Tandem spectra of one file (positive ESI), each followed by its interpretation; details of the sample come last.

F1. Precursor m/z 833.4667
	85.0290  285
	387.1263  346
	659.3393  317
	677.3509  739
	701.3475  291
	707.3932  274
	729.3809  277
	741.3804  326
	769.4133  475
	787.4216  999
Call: Losses from the precursor: C2H6O to 787.4216. By mass alone: 85.0290 C4H5O2+. RT = 3.3 min

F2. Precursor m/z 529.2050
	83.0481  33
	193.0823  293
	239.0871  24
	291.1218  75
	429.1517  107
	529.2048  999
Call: [M+Na]+ of C26H34O10, probably Neohelmanthicin A, CC=C(C)C(=O)OC(c1cc(OC)c2c(c1)OCO2)C(C)OC(=O)C(C)(O)C(C)OC(=O)C(C)=CC. RT = 3.3 min.
Assigned peaks: 529.2048 precursor; 239.0871 C10H16NaO5+; 193.0823 C9H14NaO3+; 83.0481 C5H7O+
Chance of each structure for C26H34O10 [M+Na]+: Neohelmanthicin A, CC=C(C)C(=O)OC(c1cc(OC)c2c(c1)OCO2)C(C)OC(=O)C(C)(O)C(C)OC(=O)C(C)=CC 0.72; CC=C(C)C(=O)OC(c1cc(OC)c2c(c1)OCO2)C(C)OC(=O)C(C)(OC(=O)C(C)=CC)C(C)O 0.03; other 0.25

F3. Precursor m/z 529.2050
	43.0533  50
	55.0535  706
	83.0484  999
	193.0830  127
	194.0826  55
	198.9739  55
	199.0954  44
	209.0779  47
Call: [M+Na]+ of C26H34O10; best candidate, uncertain: Neohelmanthicin A, CC=C(C)C(=O)OC(c1cc(OC)c2c(c1)OCO2)C(C)OC(=O)C(C)(O)C(C)OC(=O)C(C)=CC. RT = 3.3 min.
Assigned peaks: 209.0779 C9H14NaO4+; 199.0954 C10H15O4+; 193.0830 C9H14NaO3+; 83.0484 C5H7O+; 55.0535 C4H7+; 43.0533 C3H7+
Chance of each structure for C26H34O10 [M+Na]+: Neohelmanthicin A, CC=C(C)C(=O)OC(c1cc(OC)c2c(c1)OCO2)C(C)OC(=O)C(C)(O)C(C)OC(=O)C(C)=CC 0.59; other 0.41

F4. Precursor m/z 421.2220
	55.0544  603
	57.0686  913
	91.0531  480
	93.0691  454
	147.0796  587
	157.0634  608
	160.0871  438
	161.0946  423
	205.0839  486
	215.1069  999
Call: Tentative composition C23H33O7+. RT = 3.4 min.
Assigned peaks: 215.1069 C14H15O2+; 161.0946 C11H13O+; 160.0871 C11H12O+•; 157.0634 C11H9O+; 147.0796 C10H11O+; 93.0691 C7H9+; 91.0531 C7H7+; 57.0686 C4H9+; 55.0544 C4H7+

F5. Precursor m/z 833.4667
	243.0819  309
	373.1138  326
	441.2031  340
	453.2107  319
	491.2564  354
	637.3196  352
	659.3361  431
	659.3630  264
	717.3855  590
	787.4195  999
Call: Losses from the precursor: C2H6O to 787.4195. RT = 3.3 min

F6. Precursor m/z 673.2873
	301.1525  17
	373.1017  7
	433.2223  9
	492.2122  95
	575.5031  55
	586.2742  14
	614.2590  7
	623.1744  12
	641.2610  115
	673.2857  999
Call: C36H41N4O9+; most likely C36H40N4O9 as [M+H]+. No structure assigned. Likely class: Tetrapyrroles and derivatives. This scan alone may not settle the call. RT = 3.3 min.
Assigned peaks: 673.2857 precursor; 641.2610 C35H37N4O8+ (CH4O lost); 373.1017 C18H17N2O7+; 301.1525 C17H21N2O3+

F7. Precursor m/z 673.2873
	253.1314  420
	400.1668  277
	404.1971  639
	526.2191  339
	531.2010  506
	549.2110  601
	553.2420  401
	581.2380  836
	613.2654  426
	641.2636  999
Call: C36H41N4O9+; most likely C36H40N4O9 as [M+H]+. No structure assigned. Likely class: Tetrapyrroles and derivatives. This scan alone may not settle the call. RT = 3.5 min.
Assigned peaks: 641.2636 C35H37N4O8+ (CH4O lost); 613.2654 C34H37N4O7+ (C2H4O2 lost); 581.2380 C33H33N4O6+ (C3H8O3 lost); 549.2110 C31H33O9+; 531.2010 C31H31O8+; 253.1314 C16H17N2O+

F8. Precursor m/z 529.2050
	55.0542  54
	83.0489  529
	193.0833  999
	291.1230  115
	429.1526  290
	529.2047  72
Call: [M+Na]+ of C26H34O10, probably Neohelmanthicin A, CC=C(C)C(=O)OC(c1cc(OC)c2c(c1)OCO2)C(C)OC(=O)C(C)(O)C(C)OC(=O)C(C)=CC. RT = 3.3 min.
Assigned peaks: 529.2047 precursor; 291.1230 C16H19O5+; 193.0833 C9H14NaO3+; 83.0489 C5H7O+; 55.0542 C4H7+
Chance of each structure for C26H34O10 [M+Na]+: Neohelmanthicin A, CC=C(C)C(=O)OC(c1cc(OC)c2c(c1)OCO2)C(C)OC(=O)C(C)(O)C(C)OC(=O)C(C)=CC 0.73; CC=C(C)C(=O)OC(c1cc(OC)c2c(c1)OCO2)C(C)OC(=O)C(C)(OC(=O)C(C)=CC)C(C)O 0.03; other 0.24

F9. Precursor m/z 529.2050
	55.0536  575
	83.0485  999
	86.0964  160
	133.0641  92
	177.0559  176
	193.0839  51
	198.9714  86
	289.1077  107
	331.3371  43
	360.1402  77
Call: By mass alone: 86.0964 C5H12N+, 55.0536 C4H7+. Often a marker: 86.0964 (leucine or isoleucine immonium); isomers are possible. RT = 3.2 min

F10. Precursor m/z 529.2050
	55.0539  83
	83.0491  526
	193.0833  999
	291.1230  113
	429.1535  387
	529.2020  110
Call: [M+Na]+ of C26H34O10, probably Neohelmanthicin A, CC=C(C)C(=O)OC(c1cc(OC)c2c(c1)OCO2)C(C)OC(=O)C(C)(O)C(C)OC(=O)C(C)=CC. RT = 3.2 min.
Assigned peaks: 529.2020 precursor; 291.1230 C16H19O5+; 193.0833 C9H14NaO3+; 83.0491 C5H7O+; 55.0539 C4H7+
Chance of each structure for C26H34O10 [M+Na]+: Neohelmanthicin A, CC=C(C)C(=O)OC(c1cc(OC)c2c(c1)OCO2)C(C)OC(=O)C(C)(O)C(C)OC(=O)C(C)=CC 0.72; CC=C(C)C(=O)OC(c1cc(OC)c2c(c1)OCO2)C(C)OC(=O)C(C)(OC(=O)C(C)=CC)C(C)O 0.03; other 0.25

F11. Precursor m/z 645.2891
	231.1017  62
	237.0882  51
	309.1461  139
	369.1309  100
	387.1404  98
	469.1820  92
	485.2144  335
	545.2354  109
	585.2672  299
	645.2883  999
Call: C32H46NaO12+; most likely C32H46O12 as [M+Na]+. No structure assigned. Likely class: Carboxylic acids and derivatives. RT = 3.6 min.
Assigned peaks: 645.2883 precursor; 469.1820 C24H30NaO8+; 237.0882 C14H14NaO2+; 231.1017 C14H15O3+
Chance of each structure for C32H46O12 [M+Na]+: thapsigargicin, CC=C(C)C(=O)OC1C(C)=C2C(C1OC(=O)CCCCC)C(C)(OC(C)=O)CC(OC(=O)CCC)C1(O)C2OC(=O)C1(C)O 0.43; CC=C(C)C(=O)OC1C(C)=C2C(C1OC(=O)CCCCCCC)C(C)(OC(C)=O)CC(OC(C)=O)C1(O)C2OC(=O)C1(C)O 0.08; CC=C(C)C(=O)OC1C(C)=C2C(C1OC(=O)CCCC)C(C)(OC(C)=O)CC(OC(=O)C(C)CC)C1(O)C2OC(=O)C1(C)O 0.05; other 0.44

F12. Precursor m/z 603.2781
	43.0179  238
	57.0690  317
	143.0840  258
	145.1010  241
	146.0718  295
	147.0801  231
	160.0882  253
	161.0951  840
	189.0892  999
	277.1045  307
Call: Tentatively CC=C(C)C(=O)OC1C(C)=C2C(C1OC(=O)CCCCCCC)C(C)(OC(C)=O)CC(O)C1(O)C2OC(=O)C1(C)O or a related isomer (C30H44O11, [M+Na]+). RT = 3.4 min.
Assigned peaks: 161.0951 C11H13O+; 160.0882 C11H12O+•; 147.0801 C10H11O+; 146.0718 C10H10O+•; 145.1010 C11H13+; 57.0690 C4H9+; 43.0179 C2H3O+
Chance of each structure for C30H44O11 [M+Na]+: CC=C(C)C(=O)OC1C(C)=C2C(C1OC(=O)CCCCCCC)C(C)(OC(C)=O)CC(O)C1(O)C2OC(=O)C1(C)O 0.43; CC=C(C)C(=O)OC1C(C)=C2C(C1OC(=O)CCCCCCC)C(C)(OC(C)=O)CC1OC(=O)C(C)(O)C1(O)C2O 0.08; other 0.49

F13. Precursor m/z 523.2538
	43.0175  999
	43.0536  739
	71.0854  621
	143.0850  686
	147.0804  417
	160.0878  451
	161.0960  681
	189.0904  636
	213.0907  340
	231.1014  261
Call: Tentative composition C27H39O10+. RT = 3.5 min.
Assigned peaks: 231.1014 C14H15O3+; 213.0907 C14H13O2+; 189.0904 C12H13O2+; 161.0960 C11H13O+; 160.0878 C11H12O+•; 147.0804 C10H11O+; 143.0850 C11H11+; 71.0854 C5H11+; 43.0536 C3H7+; 43.0175 C2H3O+

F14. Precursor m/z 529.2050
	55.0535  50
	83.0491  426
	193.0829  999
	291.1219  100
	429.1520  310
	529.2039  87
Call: [M+Na]+ of C26H34O10, probably Neohelmanthicin A, CC=C(C)C(=O)OC(c1cc(OC)c2c(c1)OCO2)C(C)OC(=O)C(C)(O)C(C)OC(=O)C(C)=CC. Likely class: Benzodioxoles. RT = 3.3 min.
Assigned peaks: 529.2039 precursor; 291.1219 C16H19O5+; 193.0829 C9H14NaO3+; 83.0491 C5H7O+; 55.0535 C4H7+
Chance of each structure for C26H34O10 [M+Na]+: Neohelmanthicin A, CC=C(C)C(=O)OC(c1cc(OC)c2c(c1)OCO2)C(C)OC(=O)C(C)(O)C(C)OC(=O)C(C)=CC 0.73; CC=C(C)C(=O)OC(c1cc(OC)c2c(c1)OCO2)C(C)OC(=O)C(C)(OC(=O)C(C)=CC)C(C)O 0.03; other 0.24

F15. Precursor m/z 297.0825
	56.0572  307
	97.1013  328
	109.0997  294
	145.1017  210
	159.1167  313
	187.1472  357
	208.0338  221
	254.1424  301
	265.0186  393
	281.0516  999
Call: Reads as siloxane background ion. This scan alone may not settle the call. RT = 3.5 min

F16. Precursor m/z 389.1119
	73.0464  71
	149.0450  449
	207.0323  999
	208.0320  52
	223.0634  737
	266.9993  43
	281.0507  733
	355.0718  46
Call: Reads as siloxane background ion. RT = 3.5 min

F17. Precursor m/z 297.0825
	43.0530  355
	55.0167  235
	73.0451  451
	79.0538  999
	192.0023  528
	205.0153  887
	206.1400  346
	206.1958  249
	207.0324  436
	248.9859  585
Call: Reads as siloxane background ion. This scan alone may not settle the call. RT = 3.5 min

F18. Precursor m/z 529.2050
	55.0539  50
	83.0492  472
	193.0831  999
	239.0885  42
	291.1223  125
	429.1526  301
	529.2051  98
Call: [M+Na]+ of C26H34O10, probably Neohelmanthicin A, CC=C(C)C(=O)OC(c1cc(OC)c2c(c1)OCO2)C(C)OC(=O)C(C)(O)C(C)OC(=O)C(C)=CC. Likely class: Benzodioxoles. RT = 3.4 min.
Assigned peaks: 529.2051 precursor; 291.1223 C16H19O5+; 239.0885 C10H16NaO5+; 193.0831 C9H14NaO3+; 83.0492 C5H7O+; 55.0539 C4H7+
Chance of each structure for C26H34O10 [M+Na]+: Neohelmanthicin A, CC=C(C)C(=O)OC(c1cc(OC)c2c(c1)OCO2)C(C)OC(=O)C(C)(O)C(C)OC(=O)C(C)=CC 0.73; CC=C(C)C(=O)OC(c1cc(OC)c2c(c1)OCO2)C(C)OC(=O)C(C)(OC(=O)C(C)=CC)C(C)O 0.03; other 0.24

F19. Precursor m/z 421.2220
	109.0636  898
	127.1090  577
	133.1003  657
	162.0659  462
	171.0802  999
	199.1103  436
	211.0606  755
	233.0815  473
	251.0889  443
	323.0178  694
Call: The ion is C23H33O7+. This scan alone may not settle the call. RT = 3.4 min

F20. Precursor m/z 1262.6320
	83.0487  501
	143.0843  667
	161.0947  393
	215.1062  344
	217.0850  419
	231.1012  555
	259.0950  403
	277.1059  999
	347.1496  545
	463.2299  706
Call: C64H96NO24+; most likely C32H46O12 as [2M+NH4]+. No structure assigned. This ion alone may not settle the call. RT = 3.6 min.
Assigned peaks: 463.2299 C25H35O8+; 347.1496 C19H23O6+; 277.1059 C15H17O5+; 259.0950 C15H15O4+; 231.1012 C14H15O3+; 217.0850 C13H13O3+; 215.1062 C14H15O2+; 161.0947 C11H13O+; 143.0843 C11H11+; 83.0487 C5H7O+

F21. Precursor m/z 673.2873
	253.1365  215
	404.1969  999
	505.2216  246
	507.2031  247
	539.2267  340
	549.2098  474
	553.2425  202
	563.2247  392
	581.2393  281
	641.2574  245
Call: C36H41N4O9+; most likely C36H40N4O9 as [M+H]+. No structure assigned. RT = 3.3 min.
Assigned peaks: 641.2574 C35H37N4O8+ (CH4O lost); 581.2393 C33H33N4O6+ (C3H8O3 lost); 549.2098 C31H33O9+; 404.1969 C24H26N3O3+

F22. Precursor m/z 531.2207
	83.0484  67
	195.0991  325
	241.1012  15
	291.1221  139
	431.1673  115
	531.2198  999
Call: Tentatively CC=C(C)C(=O)OC(c1cc(OC)c2c(c1)OCO2)C(C)OC(=O)C(C)(O)C(C)OC(=O)CC(C)C or a related isomer (C26H36O10, [M+Na]+). Likely class: Benzodioxoles. RT = 3.4 min.
Assigned peaks: 531.2198 precursor; 291.1221 C16H19O5+; 241.1012 C19H13+; 195.0991 C9H16NaO3+; 83.0484 C5H7O+
Chance of each structure for C26H36O10 [M+Na]+: CC=C(C)C(=O)OC(c1cc(OC)c2c(c1)OCO2)C(C)OC(=O)C(C)(O)C(C)OC(=O)CC(C)C 0.37; CC=C(C)C(=O)OC(c1cc(OC)c2c(c1)OCO2)C(C)OC(=O)C(C)(O)C(C)OC(=O)C(C)CC 0.26; COc1cc(C(OC(=O)C=C(C)C)C(C)OC(=O)C(C)(O)C(C)OC(=O)CC(C)C)cc2c1OCO2 0.07; other 0.30

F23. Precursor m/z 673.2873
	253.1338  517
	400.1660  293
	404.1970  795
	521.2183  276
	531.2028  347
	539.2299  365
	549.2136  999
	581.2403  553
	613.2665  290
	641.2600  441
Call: C36H41N4O9+; most likely C36H40N4O9 as [M+H]+. No structure assigned. RT = 3.4 min.
Assigned peaks: 641.2600 C35H37N4O8+ (CH4O lost); 613.2665 C34H37N4O7+ (C2H4O2 lost); 581.2403 C33H33N4O6+ (C3H8O3 lost); 253.1338 C16H17N2O+

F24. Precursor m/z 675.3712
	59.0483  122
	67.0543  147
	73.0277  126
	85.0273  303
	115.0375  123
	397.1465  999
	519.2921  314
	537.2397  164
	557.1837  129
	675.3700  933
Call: By mass alone: 73.0277 C3H5O2+, 67.0543 C5H7+, 59.0483 C3H7O+. RT = 3.2 min

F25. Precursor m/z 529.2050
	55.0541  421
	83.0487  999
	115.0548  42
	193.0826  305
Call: [M+Na]+ of C26H34O10; best candidate, uncertain: Neohelmanthicin A, CC=C(C)C(=O)OC(c1cc(OC)c2c(c1)OCO2)C(C)OC(=O)C(C)(O)C(C)OC(=O)C(C)=CC. RT = 3.2 min.
Assigned peaks: 193.0826 C9H14NaO3+; 115.0548 C9H7+; 83.0487 C5H7O+; 55.0541 C4H7+
Chance of each structure for C26H34O10 [M+Na]+: Neohelmanthicin A, CC=C(C)C(=O)OC(c1cc(OC)c2c(c1)OCO2)C(C)OC(=O)C(C)(O)C(C)OC(=O)C(C)=CC 0.59; other 0.41

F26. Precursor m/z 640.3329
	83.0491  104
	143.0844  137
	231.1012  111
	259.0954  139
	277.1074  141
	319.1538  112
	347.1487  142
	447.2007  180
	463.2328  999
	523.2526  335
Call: C32H50NO12+; most likely C32H46O12 as [M+NH4]+. No structure assigned. RT = 3.6 min.
Assigned peaks: 523.2526 C27H39O10+; 463.2328 C25H35O8+; 447.2007 C24H31O8+; 347.1487 C19H23O6+; 319.1538 C18H23O5+; 277.1074 C15H17O5+; 259.0954 C15H15O4+; 231.1012 C14H15O3+; 143.0844 C11H11+; 83.0491 C5H7O+
Chance of each structure for C32H46O12 [M+NH4]+: thapsigargicin, CC=C(C)C(=O)OC1C(C)=C2C(C1OC(=O)CCCCC)C(C)(OC(C)=O)CC(OC(=O)CCC)C1(O)C2OC(=O)C1(C)O 0.49; other 0.51

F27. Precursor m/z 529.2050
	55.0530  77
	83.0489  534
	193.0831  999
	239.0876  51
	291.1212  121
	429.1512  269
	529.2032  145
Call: [M+Na]+ of C26H34O10, probably Neohelmanthicin A, CC=C(C)C(=O)OC(c1cc(OC)c2c(c1)OCO2)C(C)OC(=O)C(C)(O)C(C)OC(=O)C(C)=CC. Likely class: Benzodioxoles. RT = 3.2 min.
Assigned peaks: 529.2032 precursor; 239.0876 C10H16NaO5+; 193.0831 C9H14NaO3+; 83.0489 C5H7O+; 55.0530 C4H7+
Chance of each structure for C26H34O10 [M+Na]+: Neohelmanthicin A, CC=C(C)C(=O)OC(c1cc(OC)c2c(c1)OCO2)C(C)OC(=O)C(C)(O)C(C)OC(=O)C(C)=CC 0.73; CC=C(C)C(=O)OC(c1cc(OC)c2c(c1)OCO2)C(C)OC(=O)C(C)(OC(=O)C(C)=CC)C(C)O 0.03; other 0.24

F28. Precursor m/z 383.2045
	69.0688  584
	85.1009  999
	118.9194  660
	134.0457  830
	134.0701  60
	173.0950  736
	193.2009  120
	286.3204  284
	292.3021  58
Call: [M+Na]+ of C18H32O7, probably Tributyl citrate, CCCCOC(=O)CC(O)(CC(=O)OCCCC)C(=O)OCCCC. Likely class: Carboxylic acids and derivatives. This scan alone may not settle the call. RT = 3.5 min.
Assigned peaks: 173.0950 C12H13O+; 85.1009 C6H13+; 69.0688 C5H9+
Chance of each structure for C18H32O7 [M+Na]+: Tributyl citrate, CCCCOC(=O)CC(O)(CC(=O)OCCCC)C(=O)OCCCC 0.81; tris(2-methylpropyl) 2-hydroxypropane-1,2,3-tricarboxylate, CC(C)COC(=O)CC(O)(CC(=O)OCC(C)C)C(=O)OCC(C)C 0.06; other 0.13

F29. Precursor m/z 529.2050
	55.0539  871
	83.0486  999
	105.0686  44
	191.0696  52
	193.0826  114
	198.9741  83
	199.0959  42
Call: [M+Na]+ of C26H34O10; best candidate, uncertain: Neohelmanthicin A, CC=C(C)C(=O)OC(c1cc(OC)c2c(c1)OCO2)C(C)OC(=O)C(C)(O)C(C)OC(=O)C(C)=CC. RT = 3.2 min.
Assigned peaks: 199.0959 C10H15O4+; 193.0826 C9H14NaO3+; 191.0696 C11H11O3+; 105.0686 C8H9+; 83.0486 C5H7O+; 55.0539 C4H7+
Chance of each structure for C26H34O10 [M+Na]+: Neohelmanthicin A, CC=C(C)C(=O)OC(c1cc(OC)c2c(c1)OCO2)C(C)OC(=O)C(C)(O)C(C)OC(=O)C(C)=CC 0.59; other 0.41

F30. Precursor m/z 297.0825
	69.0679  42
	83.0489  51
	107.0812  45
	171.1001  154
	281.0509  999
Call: [M+Na]+ of C12H13F3N2O2; best candidate, uncertain: Fluzinamide, CNC(=O)N1CC(Oc2cccc(C(F)(F)F)c2)C1. RT = 3.5 min.
Assigned peaks: 281.0509 C11H9F3N2NaO2+ (CH4 lost); 107.0812 C3H11N2O2+; 83.0489 C5H7O+
Chance of each structure for C12H13F3N2O2 [M+Na]+: Fluzinamide, CNC(=O)N1CC(Oc2cccc(C(F)(F)F)c2)C1 0.69; other 0.31

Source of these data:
Organism or sample type: Thapsia garganica
Preparation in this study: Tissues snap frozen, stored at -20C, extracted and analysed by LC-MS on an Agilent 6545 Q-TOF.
Title: Thapsia Chemical Defense
